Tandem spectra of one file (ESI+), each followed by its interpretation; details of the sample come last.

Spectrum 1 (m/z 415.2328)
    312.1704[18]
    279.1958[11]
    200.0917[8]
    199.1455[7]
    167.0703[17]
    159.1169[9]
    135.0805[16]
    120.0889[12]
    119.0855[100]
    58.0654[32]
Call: [M+H]+ of C22H30N4O4; a weak lead is Tentoxin, CC(C)CC1NC(=O)C(C)N(C)C(=O)CNC(=O)C(=Cc2ccccc2)N(C)C1=O or something close to it. Estimated probability 0.62. Observed at 6.7 min.
Possible structures for C22H30N4O4 [M+H]+ (probability): Tentoxin, CC(C)CC1NC(=O)C(C)N(C)C(=O)CNC(=O)C(=Cc2ccccc2)N(C)C1=O, p=0.62; CCCCC1NC(=O)C(C)N(C)C(=O)CNC(=O)C(=Cc2ccccc2)N(C)C1=O, p=0.06; CC(C)CC1NC(=O)C(=Cc2ccccc2)N(C)C(=O)CNC(=O)C(C)N(C)C1=O, p=0.05; none of these, p=0.27
Peak assignments: 58.0654 = C3H8N+; 119.0855 = C9H11+; 135.0805 = C9H11O+; 159.1169 = C12H15+; 167.0703 = C9H11O3+; 200.0917 = C9H14NO4+; 279.1958 = C17H27O3+; 312.1704 = C18H22N3O2+

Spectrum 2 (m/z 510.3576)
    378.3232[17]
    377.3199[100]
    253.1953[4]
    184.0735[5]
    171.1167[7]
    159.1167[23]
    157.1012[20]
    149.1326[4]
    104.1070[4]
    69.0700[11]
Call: Tentative composition C32H48NO4+. Estimated probability 0.88. Observed at 6.7 min.
Peak assignments: 69.0700 = C5H9+; 157.1012 = C12H13+; 159.1167 = C12H15+; 171.1167 = C13H15+; 377.3199 = C28H41+

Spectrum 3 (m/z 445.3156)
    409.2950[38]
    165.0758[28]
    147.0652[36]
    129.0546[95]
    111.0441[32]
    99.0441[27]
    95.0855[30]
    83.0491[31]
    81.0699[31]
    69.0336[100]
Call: A weak lead: FA 18:2 ester of mannitol, C24H44O7, [M+H]+. Estimated probability 0.51. Observed at 6.8 min.
Peak assignments: 69.0336 = C4H5O+; 81.0699 = C6H9+; 83.0491 = C5H7O+; 95.0855 = C7H11+; 99.0441 = C5H7O2+; 111.0441 = C6H7O2+; 129.0546 = C6H9O3+; 147.0652 = C6H11O4+; 165.0758 = C6H13O5+; 409.2950 = C24H41O5+ (2 H2O lost)

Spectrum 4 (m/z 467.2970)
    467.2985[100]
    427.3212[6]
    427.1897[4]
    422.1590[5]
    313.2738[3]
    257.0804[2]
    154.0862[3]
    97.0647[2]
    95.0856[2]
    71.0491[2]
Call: Composition C24H44NaO7+; not identified further. This ion alone may not settle the call. Observed at 6.8 min.

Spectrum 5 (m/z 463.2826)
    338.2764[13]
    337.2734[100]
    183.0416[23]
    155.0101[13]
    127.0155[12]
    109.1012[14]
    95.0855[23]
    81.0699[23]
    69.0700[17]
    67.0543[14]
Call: [M+H]+ of C23H43O7P; a weak lead is CCCCCC=CCC=CCCCCCCCC(=O)OCC(O)COP(=O)(O)OCC or something close to it. Class: Glycerophospholipids. Estimated probability 0.59. Observed at 6.8 min.
Possible structures for C23H43O7P [M+H]+ (probability): CCCCCC=CCC=CCCCCCCCC(=O)OCC(O)COP(=O)(O)OCC, p=0.59; CCCCCC=CCC=CCCCCCCCC(=O)OC(CO)COP(=O)(O)OCC (in silico), p=0.03; none of these, p=0.38
Peak assignments: 67.0543 = C5H7+; 69.0700 = C5H9+; 81.0699 = C6H9+; 95.0855 = C7H11+; 109.1012 = C8H13+; 127.0155 = C2H8O4P+; 155.0101 = C3H8O5P+; 183.0416 = C5H12O5P+; 337.2734 = C21H37O3+

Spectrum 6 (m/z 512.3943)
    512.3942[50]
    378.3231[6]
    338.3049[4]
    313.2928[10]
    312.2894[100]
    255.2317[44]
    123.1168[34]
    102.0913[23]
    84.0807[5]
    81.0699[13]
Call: Likely formula C29H53NO6 ([M+H]+, ion C29H54NO6+). Estimated probability 0.76. Observed at 6.8 min.
Possible structures for C29H53NO6 [M+H]+ (probability): CCCCCCCCCCCCCC(=O)OCCN1C(C)(C)CC(OC(=O)CCC(=O)O)CC1(C)C (in silico), p=0.17; none of these, p=0.83
Peak assignments: 81.0699 = C6H9+; 84.0807 = C5H10N+; 102.0913 = C5H12NO+; 123.1168 = C9H15+; 255.2317 = C16H31O2+; 312.2894 = C19H38NO2+; 338.3049 = C21H40NO2+; 512.3942 = precursor

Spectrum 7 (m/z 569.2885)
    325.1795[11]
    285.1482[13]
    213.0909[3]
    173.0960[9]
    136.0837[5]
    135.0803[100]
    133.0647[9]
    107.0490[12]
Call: [M+H]+ of C36H40O6; a weak lead is CC(C)(c1ccc(O)cc1)c1ccc(OCC(O)COc2ccc(C(C)(C)c3ccc(OCC4CO4)cc3)cc2)cc1 or something close to it. Class: Benzene and substituted derivatives. Estimated probability 0.51. Observed at 6.8 min.
Possible structures for C36H40O6 [M+H]+ (probability): CC1(C)c2ccc(cc2)OCC(O)COc2ccc(cc2)C(C)(C)c2ccc(cc2)OCC(O)COc2ccc1cc2, p=0.30; CC(C)(c1ccc(O)cc1)c1ccc(OCC(O)COc2ccc(C(C)(C)c3ccc(OCC4CO4)cc3)cc2)cc1, p=0.25; none of these, p=0.45
Peak assignments: 107.0490 = C7H7O+; 133.0647 = C9H9O+; 135.0803 = C9H11O+; 173.0960 = C12H13O+; 285.1482 = C18H21O3+; 325.1795 = C21H25O3+

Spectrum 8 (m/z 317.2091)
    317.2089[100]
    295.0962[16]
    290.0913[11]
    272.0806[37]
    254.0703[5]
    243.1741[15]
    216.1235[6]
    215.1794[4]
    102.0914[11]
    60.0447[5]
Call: Tentative composition C18H30NaO3+. This scan alone may not settle the call. Observed at 6.9 min.

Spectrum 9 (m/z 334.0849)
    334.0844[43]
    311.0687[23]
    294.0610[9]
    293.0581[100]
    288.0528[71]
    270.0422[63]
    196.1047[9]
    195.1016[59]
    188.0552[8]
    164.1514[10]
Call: No formula scored well. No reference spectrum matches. Observed at 6.9 min.

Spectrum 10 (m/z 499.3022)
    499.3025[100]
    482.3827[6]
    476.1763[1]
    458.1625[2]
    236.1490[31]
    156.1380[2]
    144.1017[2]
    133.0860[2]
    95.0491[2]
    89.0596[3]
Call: Tentative composition C28H44NaO6+. This ion alone may not settle the call. Observed at 6.9 min.

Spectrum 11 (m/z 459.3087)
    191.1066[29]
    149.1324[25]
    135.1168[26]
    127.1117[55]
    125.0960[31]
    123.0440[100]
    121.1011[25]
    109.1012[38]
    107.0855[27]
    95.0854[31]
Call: Tentative composition C28H43O5+. This scan alone may not settle the call. Estimated probability 0.60. Observed at 6.9 min.
Peak assignments: 95.0854 = C7H11+; 107.0855 = C8H11+; 109.1012 = C8H13+; 121.1011 = C9H13+; 123.0440 = C7H7O2+; 125.0960 = C8H13O+; 127.1117 = C8H15O+; 135.1168 = C10H15+; 149.1324 = C11H17+; 191.1066 = C12H15O2+

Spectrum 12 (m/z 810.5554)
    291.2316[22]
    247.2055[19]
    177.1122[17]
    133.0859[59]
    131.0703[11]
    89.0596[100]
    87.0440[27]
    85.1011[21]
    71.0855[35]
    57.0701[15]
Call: [M+NH4]+ of C41H76O14; a weak lead is CCCCCCCCCc1ccc(OCCOCCOCCOCCOCCOCCOCCOCCOCCOCCOCCOCCOCCO)cc1 or something close to it. Estimated probability 0.52. Observed at 7.0 min.
Possible structures for C41H76O14 [M+NH4]+ (probability): CCCCCCCCCc1ccc(OCCOCCOCCOCCOCCOCCOCCOCCOCCOCCOCCOCCOCCO)cc1, p=0.23; CCCCCCC(C)(C)c1ccc(OCCOCCOCCOCCOCCOCCOCCOCCOCCOCCOCCOCCOCCO)cc1, p=0.05; CCC(C)CCC(CC)c1ccc(OCCOCCOCCOCCOCCOCCOCCOCCOCCOCCOCCOCCOCCO)cc1, p=0.05; CCCCCC(C)(CC)c1ccc(OCCOCCOCCOCCOCCOCCOCCOCCOCCOCCOCCOCCOCCO)cc1, p=0.03; none of these, p=0.64
Peak assignments: 57.0701 = C4H9+; 71.0855 = C5H11+; 85.1011 = C6H13+; 87.0440 = C4H7O2+; 89.0596 = C4H9O2+; 131.0703 = C6H11O3+; 133.0859 = C6H13O3+; 177.1122 = C8H17O4+; 247.2055 = C17H27O+; 291.2316 = C19H31O2+

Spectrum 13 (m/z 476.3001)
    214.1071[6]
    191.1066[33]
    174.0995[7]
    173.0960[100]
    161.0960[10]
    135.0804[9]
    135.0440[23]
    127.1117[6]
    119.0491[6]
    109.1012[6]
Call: Likely formula C27H38O6 ([M+NH4]+, ion C27H42NO6+). Estimated probability 0.78. Observed at 7.0 min.
Peak assignments: 109.1012 = C8H13+; 119.0491 = C8H7O+; 127.1117 = C8H15O+; 135.0440 = C8H7O2+; 135.0804 = C9H11O+; 161.0960 = C11H13O+; 173.0960 = C12H13O+; 191.1066 = C12H15O2+; 214.1071 = C10H16NO4+

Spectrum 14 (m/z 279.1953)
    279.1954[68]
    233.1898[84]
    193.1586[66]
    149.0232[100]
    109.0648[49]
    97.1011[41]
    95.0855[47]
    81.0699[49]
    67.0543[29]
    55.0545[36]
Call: Composition C17H27O3+; not identified further. Estimated probability 0.99. Observed at 7.0 min.
Peak assignments: 55.0545 = C4H7+; 67.0543 = C5H7+; 81.0699 = C6H9+; 95.0855 = C7H11+; 97.1011 = C7H13+; 109.0648 = C7H9O+; 193.1586 = C13H21O+ (C4H6O2 lost); 233.1898 = C16H25O+ (CH2O2 lost); 279.1954 = precursor

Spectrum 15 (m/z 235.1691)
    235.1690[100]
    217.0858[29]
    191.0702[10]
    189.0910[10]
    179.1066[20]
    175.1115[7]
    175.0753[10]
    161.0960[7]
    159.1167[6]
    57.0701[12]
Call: Likely formula C15H22O2 ([M+H]+, ion C15H23O2+). Observed at 7.0 min.

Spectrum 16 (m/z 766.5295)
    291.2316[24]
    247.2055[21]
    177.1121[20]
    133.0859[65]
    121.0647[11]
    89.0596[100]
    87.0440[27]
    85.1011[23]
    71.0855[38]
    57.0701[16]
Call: [M+NH4]+ of C39H72O13; a weak lead is CCCCCCCCCc1ccc(OCCOCCOCCOCCOCCOCCOCCOCCOCCOCCOCCOCCO)cc1 or something close to it. Estimated probability 0.52. Observed at 7.0 min.
Possible structures for C39H72O13 [M+NH4]+ (probability): CCCCCCCCCc1ccc(OCCOCCOCCOCCOCCOCCOCCOCCOCCOCCOCCOCCO)cc1, p=0.33; CCCCCCC(C)(C)c1ccc(OCCOCCOCCOCCOCCOCCOCCOCCOCCOCCOCCOCCO)cc1, p=0.04; none of these, p=0.63
Peak assignments: 57.0701 = C4H9+; 71.0855 = C5H11+; 85.1011 = C6H13+; 87.0440 = C4H7O2+; 89.0596 = C4H9O2+; 121.0647 = C8H9O+; 133.0859 = C6H13O3+; 177.1121 = C8H17O4+; 247.2055 = C17H27O+; 291.2316 = C19H31O2+

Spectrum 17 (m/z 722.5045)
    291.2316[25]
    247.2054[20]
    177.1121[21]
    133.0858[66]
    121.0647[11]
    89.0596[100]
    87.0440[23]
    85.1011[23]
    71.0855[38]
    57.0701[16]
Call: [M+NH4]+ of C37H68O12; a weak lead is CCCCCCCCCc1ccc(OCCOCCOCCOCCOCCOCCOCCOCCOCCOCCOCCO)cc1 or something close to it. Class: Phenol ethers. Estimated probability 0.53. Observed at 7.0 min.
Possible structures for C37H68O12 [M+NH4]+ (probability): CCCCCCCCCc1ccc(OCCOCCOCCOCCOCCOCCOCCOCCOCCOCCOCCO)cc1, p=0.37; CCCCCCC(C)(C)c1ccc(OCCOCCOCCOCCOCCOCCOCCOCCOCCOCCOCCO)cc1, p=0.11; CCC(C)CCC(CC)c1ccc(OCCOCCOCCOCCOCCOCCOCCOCCOCCOCCOCCO)cc1, p=0.06; none of these, p=0.46
Peak assignments: 57.0701 = C4H9+; 71.0855 = C5H11+; 85.1011 = C6H13+; 87.0440 = C4H7O2+; 89.0596 = C4H9O2+; 121.0647 = C8H9O+; 133.0858 = C6H13O3+; 177.1121 = C8H17O4+; 247.2054 = C17H27O+; 291.2316 = C19H31O2+

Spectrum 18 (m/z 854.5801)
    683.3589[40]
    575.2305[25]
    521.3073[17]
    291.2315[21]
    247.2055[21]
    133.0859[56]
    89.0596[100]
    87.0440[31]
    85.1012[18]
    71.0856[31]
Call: Tentative composition C43H84NO15+. This scan alone may not settle the call. Estimated probability 0.72. Observed at 7.0 min.
Possible structures for C43H80O15 [M+NH4]+ (probability): CCCCCCCCCc1ccc(OCCOCCOCCOCCOCCOCCOCCOCCOCCOCCOCCOCCOCCOCCO)cc1, p=0.27; none of these, p=0.73
Peak assignments: 71.0856 = C5H11+; 85.1012 = C6H13+; 87.0440 = C4H7O2+; 89.0596 = C4H9O2+; 133.0859 = C6H13O3+; 247.2055 = C17H27O+; 291.2315 = C19H31O2+

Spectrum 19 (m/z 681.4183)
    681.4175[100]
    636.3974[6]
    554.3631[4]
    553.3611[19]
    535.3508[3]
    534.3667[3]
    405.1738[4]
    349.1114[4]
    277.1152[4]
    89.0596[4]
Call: [M+Na]+ of C36H58N4O7; a weak lead is Fusaristatin A, C=C1NC(=O)C(C)C(CCC(C)C(=O)C=CC(C)=CCCC(C)CCCCCC)OC(=O)C(CCC(N)=O)NC(=O)C(C)CNC1=O or something close to it. Estimated probability 0.51. Observed at 7.0 min.
Possible structures for C36H58N4O7 [M+Na]+ (probability): Fusaristatin A, C=C1NC(=O)C(C)C(CCC(C)C(=O)C=CC(C)=CCCC(C)CCCCCC)OC(=O)C(CCC(N)=O)NC(=O)C(C)CNC1=O, p=0.51; none of these, p=0.49
Peak assignments: 349.1114 = C13H18N4NaO6+; 405.1738 = C17H26N4NaO6+; 636.3974 = C35H55N3NaO6+ (CH3NO lost); 681.4175 = precursor

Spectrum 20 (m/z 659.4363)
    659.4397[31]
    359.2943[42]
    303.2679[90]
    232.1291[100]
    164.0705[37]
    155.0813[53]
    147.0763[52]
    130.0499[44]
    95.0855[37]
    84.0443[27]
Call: [M+H]+ of C36H58N4O7; a weak lead is Fusaristatin A, C=C1NC(=O)C(C)C(CCC(C)C(=O)C=CC(C)=CCCC(C)CCCCCC)OC(=O)C(CCC(N)=O)NC(=O)C(C)CNC1=O or something close to it. Estimated probability 0.69. Observed at 7.1 min.
Possible structures for C36H58N4O7 [M+H]+ (probability): Fusaristatin A, C=C1NC(=O)C(C)C(CCC(C)C(=O)C=CC(C)=CCCC(C)CCCCCC)OC(=O)C(CCC(N)=O)NC(=O)C(C)CNC1=O, p=0.69; none of these, p=0.31
Peak assignments: 84.0443 = C4H6NO+; 95.0855 = C7H11+; 130.0499 = C5H8NO3+; 147.0763 = C5H11N2O3+; 155.0813 = C7H11N2O2+; 164.0705 = C9H10NO2+; 232.1291 = C9H18N3O4+; 303.2679 = C21H35O+; 359.2943 = C24H39O2+; 659.4397 = precursor

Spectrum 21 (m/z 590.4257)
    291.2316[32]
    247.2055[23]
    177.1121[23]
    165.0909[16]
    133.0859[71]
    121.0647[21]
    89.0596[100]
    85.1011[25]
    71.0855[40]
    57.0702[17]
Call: [M+NH4]+ of C31H56O9; a weak lead is CCCCCCCCCc1ccc(OCCOCCOCCOCCOCCOCCOCCOCCO)cc1 or something close to it. Class: Phenol ethers. Estimated probability 0.52. Observed at 7.1 min.
Possible structures for C31H56O9 [M+NH4]+ (probability): CCCCCCCCCc1ccc(OCCOCCOCCOCCOCCOCCOCCOCCO)cc1, p=0.30; CCCCCCC(C)(C)c1ccc(OCCOCCOCCOCCOCCOCCOCCOCCO)cc1, p=0.20; none of these, p=0.50
Peak assignments: 57.0702 = C4H9+; 71.0855 = C5H11+; 85.1011 = C6H13+; 121.0647 = C8H9O+; 165.0909 = C10H13O2+; 247.2055 = C17H27O+; 291.2316 = C19H31O2+

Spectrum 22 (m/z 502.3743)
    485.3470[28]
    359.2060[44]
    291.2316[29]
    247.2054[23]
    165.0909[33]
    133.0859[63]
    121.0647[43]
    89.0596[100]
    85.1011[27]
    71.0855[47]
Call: [M+NH4]+ of C27H48O7; a weak lead is CCCCCCCCCc1ccc(OCCOCCOCCOCCOCCOCCO)cc1 or something close to it. Class: Benzene and substituted derivatives. Estimated probability 0.51. Observed at 7.1 min.
Possible structures for C27H48O7 [M+NH4]+ (probability): CCCCCCC(C)(C)c1ccc(OCCOCCOCCOCCOCCOCCO)cc1, p=0.21; CCCCCCCCCc1ccc(OCCOCCOCCOCCOCCOCCO)cc1, p=0.14; none of these, p=0.65
Peak assignments: 71.0855 = C5H11+; 85.1011 = C6H13+; 121.0647 = C8H9O+; 165.0909 = C10H13O2+; 247.2054 = C17H27O+; 359.2060 = C18H31O7+; 485.3470 = C27H49O7+ (NH3 lost)

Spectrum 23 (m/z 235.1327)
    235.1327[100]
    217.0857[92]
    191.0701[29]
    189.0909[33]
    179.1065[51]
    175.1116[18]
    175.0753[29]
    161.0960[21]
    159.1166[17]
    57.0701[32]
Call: Composition C14H19O3+; not identified further. Estimated probability 1.00. Observed at 7.1 min.
Peak assignments: 57.0701 = C4H9+; 159.1166 = C12H15+ (C2H4O3 lost); 161.0960 = C11H13O+ (C3H6O2 lost); 175.0753 = C11H11O2+ (C3H8O lost); 175.1116 = C12H15O+ (C2H4O2 lost); 179.1065 = C11H15O2+ (C3H4O lost); 189.0909 = C12H13O2+ (C2H6O lost); 191.0701 = C11H11O3+ (C3H8 lost); 235.1327 = precursor

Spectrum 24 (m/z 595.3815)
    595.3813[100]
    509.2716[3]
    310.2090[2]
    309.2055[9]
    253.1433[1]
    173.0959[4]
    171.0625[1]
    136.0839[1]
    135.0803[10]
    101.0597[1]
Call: Tentative composition C31H56NaO9+. Estimated probability 0.61. Observed at 7.1 min.
Peak assignments: 101.0597 = C5H9O2+; 135.0803 = C9H11O+; 171.0625 = C6H12NaO4+; 173.0959 = C12H13O+; 253.1433 = C14H21O4+; 309.2055 = C18H29O4+; 509.2716 = C25H42NaO9+ (C6H14 lost); 595.3813 = precursor

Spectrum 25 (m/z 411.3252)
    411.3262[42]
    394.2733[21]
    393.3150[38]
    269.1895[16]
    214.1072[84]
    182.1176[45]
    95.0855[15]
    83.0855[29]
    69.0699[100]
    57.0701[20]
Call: Composition C28H43O2+; not identified further. This scan alone may not settle the call. Estimated probability 0.98. Observed at 7.1 min.
Peak assignments: 57.0701 = C4H9+; 69.0699 = C5H9+; 83.0855 = C6H11+; 95.0855 = C7H11+; 269.1895 = C19H25O+; 393.3150 = C28H41O+ (H2O lost); 411.3262 = precursor

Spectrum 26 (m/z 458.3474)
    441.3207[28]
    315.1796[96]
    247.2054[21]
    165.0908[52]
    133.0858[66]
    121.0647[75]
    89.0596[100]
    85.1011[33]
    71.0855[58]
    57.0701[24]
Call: [M+NH4]+ of C25H44O6; a weak lead is CCCCCCCCCc1ccc(OCCOCCOCCOCCOCCO)cc1 or something close to it. Class: Benzene and substituted derivatives. Estimated probability 0.51. Observed at 7.1 min.
Possible structures for C25H44O6 [M+NH4]+ (probability): CCCCCCC(C)(C)c1ccc(OCCOCCOCCOCCOCCO)cc1, p=0.28; CCCCCCCCCc1ccc(OCCOCCOCCOCCOCCO)cc1, p=0.14; none of these, p=0.58
Peak assignments: 57.0701 = C4H9+; 71.0855 = C5H11+; 85.1011 = C6H13+; 121.0647 = C8H9O+; 165.0908 = C10H13O2+; 247.2054 = C17H27O+; 315.1796 = C16H27O6+; 441.3207 = C25H45O6+ (NH3 lost)

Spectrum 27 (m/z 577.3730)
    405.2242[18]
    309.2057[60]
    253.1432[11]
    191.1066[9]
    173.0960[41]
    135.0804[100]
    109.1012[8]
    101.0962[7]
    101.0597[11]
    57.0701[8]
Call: Likely formula C33H52O8 ([M+H]+, ion C33H53O8+). Estimated probability 0.79. Observed at 7.1 min.
Possible structures for C33H52O8 [M+H]+ (probability): CCCCOCCOCC(O)COc1ccc(C(C)(C)c2ccc(OCC(O)COCCOCCCC)cc2)cc1 (in silico), p=0.17; none of these, p=0.83
Peak assignments: 57.0701 = C4H9+; 101.0597 = C5H9O2+; 101.0962 = C6H13O+; 109.1012 = C8H13+; 135.0804 = C9H11O+; 173.0960 = C12H13O+; 191.1066 = C12H15O2+; 253.1432 = C14H21O4+; 309.2057 = C18H29O4+

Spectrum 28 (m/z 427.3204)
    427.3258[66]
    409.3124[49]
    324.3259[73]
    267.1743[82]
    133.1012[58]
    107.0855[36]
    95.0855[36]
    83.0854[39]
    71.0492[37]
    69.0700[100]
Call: Fragments with one fitting formula: 133.1012 C10H13+, 107.0855 C8H11+, 95.0855 C7H11+, 83.0854 C6H11+, 71.0492 C4H7O+, 69.0700 C5H9+. No formula scored well. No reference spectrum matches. Observed at 7.2 min.

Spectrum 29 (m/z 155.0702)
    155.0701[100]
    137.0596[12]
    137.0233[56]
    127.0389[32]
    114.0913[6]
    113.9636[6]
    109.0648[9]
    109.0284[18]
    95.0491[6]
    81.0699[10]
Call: Likely formula C8H10O3 ([M+H]+, ion C8H11O3+). Estimated probability 0.77. Observed at 7.2 min.
Peak assignments: 81.0699 = C6H9+ (C2H2O3 lost); 95.0491 = C6H7O+ (C2H4O2 lost); 109.0284 = C6H5O2+ (C2H6O lost); 109.0648 = C7H9O+ (CH2O2 lost); 127.0389 = C6H7O3+ (C2H4 lost); 137.0596 = C8H9O2+ (H2O lost); 155.0701 = precursor

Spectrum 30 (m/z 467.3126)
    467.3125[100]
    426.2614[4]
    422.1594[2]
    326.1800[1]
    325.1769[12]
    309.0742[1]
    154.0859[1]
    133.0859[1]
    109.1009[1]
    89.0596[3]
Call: A weak lead: LPA 20:0, C23H47O7P, [M+H]+. This scan alone may not settle the call. Estimated probability 0.69. Observed at 7.2 min.
Peak assignments: 89.0596 = C4H9O2+; 109.1009 = C8H13+; 133.0859 = C6H13O3+; 325.1769 = C14H30O6P+; 467.3125 = precursor

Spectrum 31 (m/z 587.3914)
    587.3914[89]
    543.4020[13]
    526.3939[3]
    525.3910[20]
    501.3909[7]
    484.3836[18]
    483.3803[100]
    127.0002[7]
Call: Tentative composition C33H56NaO7+. Estimated probability 0.65. Observed at 7.2 min.
Peak assignments: 127.0002 = C3H4NaO4+; 483.3803 = C30H52NaO3+; 501.3909 = C30H54NaO4+ (C3H2O3 lost); 525.3910 = C32H54NaO4+ (CH2O3 lost); 543.4020 = C32H56NaO5+ (CO2 lost); 587.3914 = precursor

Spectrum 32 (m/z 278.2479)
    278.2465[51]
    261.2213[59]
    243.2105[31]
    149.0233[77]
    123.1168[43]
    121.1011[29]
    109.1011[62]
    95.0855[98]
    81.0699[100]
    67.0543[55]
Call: Tentative composition C18H32NO+. Estimated probability 0.88. Observed at 7.2 min.
Peak assignments: 67.0543 = C5H7+; 81.0699 = C6H9+; 95.0855 = C7H11+; 109.1011 = C8H13+; 121.1011 = C9H13+; 123.1168 = C9H15+; 243.2105 = C18H27+ (H2O + NH3 lost); 261.2213 = C18H29O+ (NH3 lost); 278.2465 = precursor

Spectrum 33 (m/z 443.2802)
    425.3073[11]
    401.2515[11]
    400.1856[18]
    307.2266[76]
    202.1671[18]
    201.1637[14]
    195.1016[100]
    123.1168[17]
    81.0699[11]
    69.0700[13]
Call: Fragments with one fitting formula: 123.1168 C9H15+, 81.0699 C6H9+, 69.0700 C5H9+. No formula scored well. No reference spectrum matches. Observed at 7.2 min.

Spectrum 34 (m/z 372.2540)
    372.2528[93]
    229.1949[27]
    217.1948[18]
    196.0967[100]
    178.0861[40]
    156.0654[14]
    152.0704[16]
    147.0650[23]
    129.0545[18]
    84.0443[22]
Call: Likely formula C23H33NO3 ([M+H]+, ion C23H34NO3+). Estimated probability 0.86. Observed at 7.2 min.
Peak assignments: 84.0443 = C4H6NO+; 129.0545 = C6H9O3+; 152.0704 = C8H10NO2+; 156.0654 = C7H10NO3+; 178.0861 = C10H12NO2+; 196.0967 = C10H14NO3+; 217.1948 = C16H25+; 229.1949 = C17H25+; 372.2528 = precursor

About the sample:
Source: Alternaria
Acquired on: Q Exactive
Extract: ethyl acetate
Time: 3 weeks
Material: fungal culture extract
Method: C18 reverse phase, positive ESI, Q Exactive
Dataset: Chemical and Genetic Fungal Diversity
Tags: LCMS, ALTERNARIA
Repository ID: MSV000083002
